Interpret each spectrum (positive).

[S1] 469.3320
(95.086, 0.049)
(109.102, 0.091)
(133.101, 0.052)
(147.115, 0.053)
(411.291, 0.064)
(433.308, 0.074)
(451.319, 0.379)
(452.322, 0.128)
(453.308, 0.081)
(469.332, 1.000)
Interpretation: Main product ions: 411.291 C27H39O3+, 109.102 C8H13+, 95.086 C7H11+. Composition C30H45O4+; not identified further. tR 328 s.

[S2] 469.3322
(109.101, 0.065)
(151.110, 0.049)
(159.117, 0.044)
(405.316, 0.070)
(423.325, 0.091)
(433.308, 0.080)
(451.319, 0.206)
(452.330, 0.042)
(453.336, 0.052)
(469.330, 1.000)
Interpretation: Neutral losses: CH2O2 + H2O to 405.316. Composition C30H45O4+; not identified further. A better scan would help confirm this. tR 350 s.

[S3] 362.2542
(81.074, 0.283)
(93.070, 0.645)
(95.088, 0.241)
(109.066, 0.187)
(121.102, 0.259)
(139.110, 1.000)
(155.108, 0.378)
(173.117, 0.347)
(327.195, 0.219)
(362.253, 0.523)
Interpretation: By mass alone: 109.066 C7H9O+, 93.070 C7H9+. tR 338 s.

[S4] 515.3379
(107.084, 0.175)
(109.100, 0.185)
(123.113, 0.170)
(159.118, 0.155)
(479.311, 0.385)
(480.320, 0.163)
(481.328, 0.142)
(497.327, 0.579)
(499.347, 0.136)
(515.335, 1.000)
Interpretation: Neutral losses: H2O to 497.327. tR 364 s.

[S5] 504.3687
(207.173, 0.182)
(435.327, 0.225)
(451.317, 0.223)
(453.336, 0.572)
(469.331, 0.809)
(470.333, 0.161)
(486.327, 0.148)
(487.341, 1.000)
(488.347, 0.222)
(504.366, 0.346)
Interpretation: Neutral losses: NH3 to 487.341, H2O + NH3 to 469.331. Ion formula probably C30H50NO5+. Another ion of the same compound would help confirm this. tR 364 s.

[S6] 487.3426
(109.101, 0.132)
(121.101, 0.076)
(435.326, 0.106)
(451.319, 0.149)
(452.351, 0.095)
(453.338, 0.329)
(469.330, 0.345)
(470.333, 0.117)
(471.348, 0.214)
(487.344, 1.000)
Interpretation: Composition C30H47O5+; not identified further. tR 347 s.

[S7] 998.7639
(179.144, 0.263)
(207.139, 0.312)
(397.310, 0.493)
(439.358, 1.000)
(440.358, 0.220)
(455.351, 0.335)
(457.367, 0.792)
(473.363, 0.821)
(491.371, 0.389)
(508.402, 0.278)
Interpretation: No annotation. tR 343 s.

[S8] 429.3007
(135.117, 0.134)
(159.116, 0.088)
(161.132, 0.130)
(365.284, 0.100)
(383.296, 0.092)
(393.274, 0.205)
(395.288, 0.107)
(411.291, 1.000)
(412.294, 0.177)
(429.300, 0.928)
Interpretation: Neutral losses: H2O to 411.291, CH2O2 + H2O to 365.284. Composition C27H41O4+; not identified further. A better scan would help confirm this. Confidence 0.97. tR 335 s.

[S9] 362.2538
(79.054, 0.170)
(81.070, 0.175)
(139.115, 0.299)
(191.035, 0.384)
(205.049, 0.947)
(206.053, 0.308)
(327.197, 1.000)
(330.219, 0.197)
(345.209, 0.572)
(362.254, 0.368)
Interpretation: By mass alone: 81.070 C6H9+. tR 316 s.

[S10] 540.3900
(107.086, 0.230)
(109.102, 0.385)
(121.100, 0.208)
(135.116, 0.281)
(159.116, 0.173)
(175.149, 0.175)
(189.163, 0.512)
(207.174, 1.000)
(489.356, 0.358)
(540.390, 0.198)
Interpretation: Likely formula C30H50O7 ([M+NH4]+, ion C30H54NO7+). A better scan would help confirm this. Confidence 0.84. tR 353 s.

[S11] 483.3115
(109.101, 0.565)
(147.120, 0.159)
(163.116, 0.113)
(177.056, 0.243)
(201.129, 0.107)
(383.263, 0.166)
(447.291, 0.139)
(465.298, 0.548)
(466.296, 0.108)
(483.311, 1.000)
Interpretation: Neutral losses: 2 H2O to 447.291. Ion formula probably C30H43O5+. Another ion of the same compound would help confirm this. tR 304 s.

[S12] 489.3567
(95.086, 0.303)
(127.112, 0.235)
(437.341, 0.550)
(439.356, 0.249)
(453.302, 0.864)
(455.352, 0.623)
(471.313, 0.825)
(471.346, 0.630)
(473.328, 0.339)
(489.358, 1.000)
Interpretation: Neutral losses: H2O to 471.346. Ion formula probably C30H49O5+. tR 313 s.

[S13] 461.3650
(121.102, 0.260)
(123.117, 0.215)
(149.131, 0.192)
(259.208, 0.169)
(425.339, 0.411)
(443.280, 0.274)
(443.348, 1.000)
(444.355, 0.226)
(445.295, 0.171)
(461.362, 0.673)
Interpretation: Ion formula probably C29H49O4+. tR 360 s.

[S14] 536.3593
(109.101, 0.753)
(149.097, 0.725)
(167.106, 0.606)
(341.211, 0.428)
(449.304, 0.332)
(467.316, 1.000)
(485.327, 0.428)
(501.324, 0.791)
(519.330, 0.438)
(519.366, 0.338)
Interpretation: Neutral losses: H2O + NH3 to 501.324. Ion formula probably C30H50NO7+. Confidence 0.54. tR 341 s.

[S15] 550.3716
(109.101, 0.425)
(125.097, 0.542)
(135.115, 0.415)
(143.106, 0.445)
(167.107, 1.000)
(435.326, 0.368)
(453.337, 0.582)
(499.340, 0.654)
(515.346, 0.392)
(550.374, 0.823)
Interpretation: By mass alone: 125.097 C8H13O+, 109.101 C8H13+. Ranked ion formulas (unconfirmed): C29H53NNaO7+ 0.12. tR 351 s.

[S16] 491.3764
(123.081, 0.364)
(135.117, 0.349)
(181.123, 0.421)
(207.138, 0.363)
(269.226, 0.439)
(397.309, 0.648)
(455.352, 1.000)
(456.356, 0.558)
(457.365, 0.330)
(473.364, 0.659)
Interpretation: Fragment formulas: 473.364 C30H49O4+, 455.352 C30H47O3+, 397.309 C27H41O2+, 269.226 C20H29+. Likely formula C30H50O5 ([M+H]+, ion C30H51O5+). Confidence 0.78. tR 347 s.

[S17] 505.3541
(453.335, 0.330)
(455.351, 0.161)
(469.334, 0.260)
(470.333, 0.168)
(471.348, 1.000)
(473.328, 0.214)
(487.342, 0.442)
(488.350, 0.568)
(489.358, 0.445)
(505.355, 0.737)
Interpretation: Neutral losses: H2O to 487.342, CH4O to 473.328, 2 H2O to 469.334. Ion formula probably C30H49O6+. tR 327 s.

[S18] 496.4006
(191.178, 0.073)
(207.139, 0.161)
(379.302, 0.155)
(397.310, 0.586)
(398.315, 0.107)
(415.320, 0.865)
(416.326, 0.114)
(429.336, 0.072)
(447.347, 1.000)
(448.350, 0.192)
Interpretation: Peaks explained: 447.347 C28H47O4+, 415.320 C27H43O3+, 397.310 C27H41O2+, 207.139 C13H19O2+. Likely formula C29H50O5 ([M+NH4]+, ion C29H54NO5+). Confidence 0.82. tR 342 s.

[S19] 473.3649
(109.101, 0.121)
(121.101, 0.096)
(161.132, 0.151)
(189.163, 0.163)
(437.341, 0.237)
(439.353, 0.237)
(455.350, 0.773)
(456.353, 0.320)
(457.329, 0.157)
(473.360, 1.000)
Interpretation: By mass alone: 109.101 C8H13+. tR 362 s.

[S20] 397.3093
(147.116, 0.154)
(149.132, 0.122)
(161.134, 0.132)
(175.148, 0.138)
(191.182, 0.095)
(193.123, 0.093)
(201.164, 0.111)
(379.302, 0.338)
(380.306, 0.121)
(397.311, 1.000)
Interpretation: Ion formula probably C27H41O2+. Confidence 0.73. tR 341 s.

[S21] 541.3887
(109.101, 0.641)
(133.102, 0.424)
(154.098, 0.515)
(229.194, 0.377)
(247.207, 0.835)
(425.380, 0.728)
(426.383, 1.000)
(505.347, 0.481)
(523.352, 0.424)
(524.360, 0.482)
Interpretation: By mass alone: 154.098 C7H12N3O+, 109.101 C8H13+. tR 305 s.

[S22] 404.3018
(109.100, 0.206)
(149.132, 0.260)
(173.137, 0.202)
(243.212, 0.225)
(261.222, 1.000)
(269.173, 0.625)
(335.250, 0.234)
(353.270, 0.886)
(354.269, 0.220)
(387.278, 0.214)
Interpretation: Neutral losses: NH3 to 387.278. tR 305 s.

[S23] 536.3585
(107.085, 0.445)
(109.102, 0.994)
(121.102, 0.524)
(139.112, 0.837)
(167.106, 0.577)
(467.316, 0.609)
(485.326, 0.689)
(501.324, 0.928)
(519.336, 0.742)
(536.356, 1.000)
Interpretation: Neutral losses: H2O + NH3 to 501.324. By mass alone: 109.102 C8H13+. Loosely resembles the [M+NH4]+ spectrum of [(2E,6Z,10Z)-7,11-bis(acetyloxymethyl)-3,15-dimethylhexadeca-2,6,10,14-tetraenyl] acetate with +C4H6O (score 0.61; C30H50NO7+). tR 309 s.

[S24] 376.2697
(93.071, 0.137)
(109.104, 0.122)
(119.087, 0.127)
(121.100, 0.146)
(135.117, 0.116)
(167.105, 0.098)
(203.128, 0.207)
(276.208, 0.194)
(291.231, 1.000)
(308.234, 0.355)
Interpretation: Ion formula probably C19H38NO6+. A better scan would help confirm this. tR 345 s.

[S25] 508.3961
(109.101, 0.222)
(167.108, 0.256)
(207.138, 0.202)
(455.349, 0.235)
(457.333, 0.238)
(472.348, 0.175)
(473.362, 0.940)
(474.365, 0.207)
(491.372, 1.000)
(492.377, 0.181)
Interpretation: Neutral losses: NH3 to 491.372, H2O + NH3 to 473.362. By mass alone: 167.108 C10H15O2+, 109.101 C8H13+. Ranked ion formulas (unconfirmed): C25H54N3O7+ 0.13. tR 321 s.

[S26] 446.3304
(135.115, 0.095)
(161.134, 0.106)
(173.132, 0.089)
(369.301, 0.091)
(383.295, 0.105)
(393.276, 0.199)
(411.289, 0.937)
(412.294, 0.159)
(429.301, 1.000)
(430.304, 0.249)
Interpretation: Ranked ion formulas (unconfirmed): C27H44NO4+ 0.27. tR 323 s.

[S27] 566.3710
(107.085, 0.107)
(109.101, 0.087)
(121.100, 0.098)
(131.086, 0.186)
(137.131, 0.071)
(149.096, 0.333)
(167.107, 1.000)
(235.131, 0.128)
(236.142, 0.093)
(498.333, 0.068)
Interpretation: Ion formula probably C31H52NO8+. A better scan would help confirm this. Confidence 0.74. tR 342 s.

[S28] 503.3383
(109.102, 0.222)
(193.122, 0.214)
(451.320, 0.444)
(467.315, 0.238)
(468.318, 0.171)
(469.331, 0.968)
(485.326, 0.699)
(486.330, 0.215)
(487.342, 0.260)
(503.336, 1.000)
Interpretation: Composition C30H47O6+; not identified further. tR 356 s.

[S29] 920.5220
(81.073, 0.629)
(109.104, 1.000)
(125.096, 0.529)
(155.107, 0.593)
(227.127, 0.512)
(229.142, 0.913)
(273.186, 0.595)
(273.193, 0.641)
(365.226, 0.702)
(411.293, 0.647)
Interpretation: Fragments: 411.293 C27H39O3+, 365.226 C28H29+, 273.186 C18H25O2+. Ion formula probably C45H78NO18+. Confidence 0.57. tR 306 s.

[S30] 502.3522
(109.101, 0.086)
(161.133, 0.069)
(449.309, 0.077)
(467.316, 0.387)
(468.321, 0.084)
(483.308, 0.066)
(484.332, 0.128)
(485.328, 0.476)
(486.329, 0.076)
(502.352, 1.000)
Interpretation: Neutral losses: NH3 to 485.328, H2O + NH3 to 467.316. Fragments: 485.328 C30H45O5+, 467.316 C30H43O4+, 449.309 C30H41O3+, 109.101 C8H13+. Ion formula probably C30H48NO5+. Confidence 0.57. tR 352 s.

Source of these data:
Source given for the study: eudicotyledons
Acquired on: Maxis II q-TOF
Preparation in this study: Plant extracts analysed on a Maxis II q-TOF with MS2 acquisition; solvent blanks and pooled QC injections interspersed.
Project: Various plant parts
Keywords: Euphorbia, LC-MS
